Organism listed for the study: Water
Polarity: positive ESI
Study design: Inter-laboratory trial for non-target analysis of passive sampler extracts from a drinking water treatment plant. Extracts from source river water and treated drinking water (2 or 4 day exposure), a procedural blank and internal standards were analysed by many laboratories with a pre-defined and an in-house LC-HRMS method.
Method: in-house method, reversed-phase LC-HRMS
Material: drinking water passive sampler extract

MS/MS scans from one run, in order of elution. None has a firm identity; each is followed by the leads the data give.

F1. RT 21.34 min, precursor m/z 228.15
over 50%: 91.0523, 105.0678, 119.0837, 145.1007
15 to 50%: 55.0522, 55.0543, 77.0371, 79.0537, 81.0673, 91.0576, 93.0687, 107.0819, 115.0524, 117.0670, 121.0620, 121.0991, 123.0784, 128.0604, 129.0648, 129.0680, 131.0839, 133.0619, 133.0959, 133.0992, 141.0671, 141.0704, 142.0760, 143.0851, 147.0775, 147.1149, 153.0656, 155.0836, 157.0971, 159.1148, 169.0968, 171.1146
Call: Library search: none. No formula scored well. Small ions: 141.0704 C11H9+, 107.0819 C3H11N2O2+, 55.0543 C4H7+.

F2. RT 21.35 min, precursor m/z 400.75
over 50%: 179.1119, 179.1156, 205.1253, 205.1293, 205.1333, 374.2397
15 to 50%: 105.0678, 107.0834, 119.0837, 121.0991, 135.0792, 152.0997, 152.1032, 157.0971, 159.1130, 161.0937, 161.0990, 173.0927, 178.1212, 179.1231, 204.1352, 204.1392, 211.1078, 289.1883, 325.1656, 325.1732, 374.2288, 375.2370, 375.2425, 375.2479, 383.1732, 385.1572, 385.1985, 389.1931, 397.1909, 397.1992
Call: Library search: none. No formula scored well. Small ions: 173.0927 C7H13N2O3+, 159.1130 C7H15N2O2+.

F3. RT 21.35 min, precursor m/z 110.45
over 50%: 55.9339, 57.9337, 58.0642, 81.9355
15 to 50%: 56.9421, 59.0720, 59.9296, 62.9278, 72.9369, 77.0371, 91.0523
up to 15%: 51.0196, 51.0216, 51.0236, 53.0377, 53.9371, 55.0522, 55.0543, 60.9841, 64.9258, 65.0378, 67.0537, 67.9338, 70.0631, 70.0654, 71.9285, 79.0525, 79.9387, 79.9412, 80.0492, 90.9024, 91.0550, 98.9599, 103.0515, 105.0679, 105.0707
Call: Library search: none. No formula scored well.

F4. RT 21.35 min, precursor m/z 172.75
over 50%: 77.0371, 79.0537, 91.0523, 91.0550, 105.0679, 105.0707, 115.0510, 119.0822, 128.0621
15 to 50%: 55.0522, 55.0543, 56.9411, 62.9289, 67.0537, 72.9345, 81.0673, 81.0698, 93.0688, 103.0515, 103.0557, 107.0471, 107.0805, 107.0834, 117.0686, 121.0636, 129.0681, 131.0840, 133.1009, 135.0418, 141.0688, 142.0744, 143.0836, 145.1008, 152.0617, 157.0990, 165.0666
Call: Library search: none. No formula scored well.

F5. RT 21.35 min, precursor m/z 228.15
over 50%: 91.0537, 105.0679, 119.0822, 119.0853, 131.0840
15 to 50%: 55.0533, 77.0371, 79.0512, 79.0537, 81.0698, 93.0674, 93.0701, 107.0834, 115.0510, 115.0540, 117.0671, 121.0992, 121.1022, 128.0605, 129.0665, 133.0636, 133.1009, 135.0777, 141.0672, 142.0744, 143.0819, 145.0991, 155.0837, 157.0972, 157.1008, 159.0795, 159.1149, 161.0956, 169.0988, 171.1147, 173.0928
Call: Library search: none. No formula scored well. Small ions: 119.0853 C9H11+, 115.0540 C9H7+, 93.0701 C7H9+, 81.0698 C6H9+.

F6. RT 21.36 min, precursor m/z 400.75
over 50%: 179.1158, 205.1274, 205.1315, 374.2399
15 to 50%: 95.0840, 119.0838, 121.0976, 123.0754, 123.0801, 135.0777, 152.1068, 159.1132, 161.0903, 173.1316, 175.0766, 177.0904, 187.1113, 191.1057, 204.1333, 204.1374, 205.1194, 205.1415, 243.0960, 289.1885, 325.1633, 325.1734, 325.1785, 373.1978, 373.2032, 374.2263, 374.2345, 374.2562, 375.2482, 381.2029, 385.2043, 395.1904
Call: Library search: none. No formula scored well. Small ions: 159.1132 C7H15N2O2+, 152.1068 C9H14NO+, 121.0976 C4H13N2O2+.

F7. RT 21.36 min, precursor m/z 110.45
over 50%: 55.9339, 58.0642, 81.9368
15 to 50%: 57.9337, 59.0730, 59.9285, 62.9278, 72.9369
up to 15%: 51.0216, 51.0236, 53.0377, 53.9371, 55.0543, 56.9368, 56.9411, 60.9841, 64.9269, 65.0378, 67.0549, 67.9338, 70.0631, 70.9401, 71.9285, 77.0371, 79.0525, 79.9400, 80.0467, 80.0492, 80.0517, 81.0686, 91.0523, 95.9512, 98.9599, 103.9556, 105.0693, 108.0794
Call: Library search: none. No formula scored well.

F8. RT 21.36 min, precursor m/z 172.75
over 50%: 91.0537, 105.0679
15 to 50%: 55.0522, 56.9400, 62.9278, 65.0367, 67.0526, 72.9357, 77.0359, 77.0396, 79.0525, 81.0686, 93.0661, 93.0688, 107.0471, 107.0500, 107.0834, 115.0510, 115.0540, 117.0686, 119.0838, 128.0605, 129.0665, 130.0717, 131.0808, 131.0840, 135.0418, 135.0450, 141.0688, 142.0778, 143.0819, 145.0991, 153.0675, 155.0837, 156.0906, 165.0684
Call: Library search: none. No formula scored well.

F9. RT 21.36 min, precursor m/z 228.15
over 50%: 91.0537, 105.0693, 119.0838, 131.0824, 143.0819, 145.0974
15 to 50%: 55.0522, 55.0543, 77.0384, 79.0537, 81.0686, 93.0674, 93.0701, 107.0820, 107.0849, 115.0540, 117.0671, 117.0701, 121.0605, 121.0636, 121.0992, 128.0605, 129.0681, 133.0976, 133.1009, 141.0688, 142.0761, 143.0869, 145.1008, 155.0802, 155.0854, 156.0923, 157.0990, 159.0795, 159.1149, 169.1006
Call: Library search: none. No formula scored well. Small ions: 155.0854 C12H11+, 117.0701 C9H9+, 115.0540 C9H7+, 107.0820 C3H11N2O2+, 93.0701 C7H9+, 77.0384 C6H5+, 55.0543 C4H7+.

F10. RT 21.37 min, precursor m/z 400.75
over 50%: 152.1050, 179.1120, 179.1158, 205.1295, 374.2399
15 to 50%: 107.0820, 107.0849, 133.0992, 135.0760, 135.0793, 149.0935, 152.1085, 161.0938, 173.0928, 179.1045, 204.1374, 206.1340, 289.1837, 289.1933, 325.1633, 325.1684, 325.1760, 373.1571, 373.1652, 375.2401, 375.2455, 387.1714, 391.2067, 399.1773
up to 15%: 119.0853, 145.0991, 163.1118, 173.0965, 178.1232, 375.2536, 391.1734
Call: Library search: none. No formula scored well. Small ions: 163.1118 C11H15O+, 119.0853 C9H11+, 107.0820 C3H11N2O2+.

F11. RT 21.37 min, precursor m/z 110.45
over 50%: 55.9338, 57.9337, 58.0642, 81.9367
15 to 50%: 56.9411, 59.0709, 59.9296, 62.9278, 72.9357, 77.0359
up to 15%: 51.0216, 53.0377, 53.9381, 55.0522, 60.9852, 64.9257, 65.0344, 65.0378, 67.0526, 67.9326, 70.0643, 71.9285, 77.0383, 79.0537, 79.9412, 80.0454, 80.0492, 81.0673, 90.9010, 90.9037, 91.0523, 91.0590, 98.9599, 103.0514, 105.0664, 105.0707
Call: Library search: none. No formula scored well.

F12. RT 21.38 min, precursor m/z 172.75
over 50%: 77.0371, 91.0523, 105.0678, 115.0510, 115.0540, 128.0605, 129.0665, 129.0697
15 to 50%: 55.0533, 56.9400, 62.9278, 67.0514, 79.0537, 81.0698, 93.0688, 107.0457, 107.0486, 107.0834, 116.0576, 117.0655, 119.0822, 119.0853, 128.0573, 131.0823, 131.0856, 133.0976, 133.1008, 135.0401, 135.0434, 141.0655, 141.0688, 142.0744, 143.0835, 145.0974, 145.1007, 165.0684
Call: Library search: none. No formula scored well.

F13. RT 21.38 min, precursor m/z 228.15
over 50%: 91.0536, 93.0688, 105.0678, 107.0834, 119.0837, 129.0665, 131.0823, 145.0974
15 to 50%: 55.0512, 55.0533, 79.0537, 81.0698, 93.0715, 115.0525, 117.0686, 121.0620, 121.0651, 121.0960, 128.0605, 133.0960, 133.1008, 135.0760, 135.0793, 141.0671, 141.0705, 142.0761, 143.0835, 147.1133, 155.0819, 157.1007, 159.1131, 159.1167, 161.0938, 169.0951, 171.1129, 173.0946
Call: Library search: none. No formula scored well. Small ions: 159.1167 C12H15+, 141.0705 C11H9+, 81.0698 C6H9+.

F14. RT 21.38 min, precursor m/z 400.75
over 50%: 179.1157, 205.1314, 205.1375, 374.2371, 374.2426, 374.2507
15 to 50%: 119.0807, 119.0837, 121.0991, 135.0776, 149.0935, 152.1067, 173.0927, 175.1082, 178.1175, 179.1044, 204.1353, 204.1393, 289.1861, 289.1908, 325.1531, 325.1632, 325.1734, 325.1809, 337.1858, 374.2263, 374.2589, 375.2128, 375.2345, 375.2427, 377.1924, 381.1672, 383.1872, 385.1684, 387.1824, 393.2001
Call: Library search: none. No formula scored well. Small ions: 152.1067 C9H14NO+.

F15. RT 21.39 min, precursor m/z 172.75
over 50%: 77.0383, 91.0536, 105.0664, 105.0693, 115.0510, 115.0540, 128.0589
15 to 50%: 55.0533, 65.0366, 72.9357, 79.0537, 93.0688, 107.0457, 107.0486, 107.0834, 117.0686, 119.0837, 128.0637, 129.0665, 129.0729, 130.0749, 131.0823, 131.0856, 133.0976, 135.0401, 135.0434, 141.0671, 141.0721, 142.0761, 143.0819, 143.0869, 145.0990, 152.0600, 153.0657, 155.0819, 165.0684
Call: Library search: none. No formula scored well.
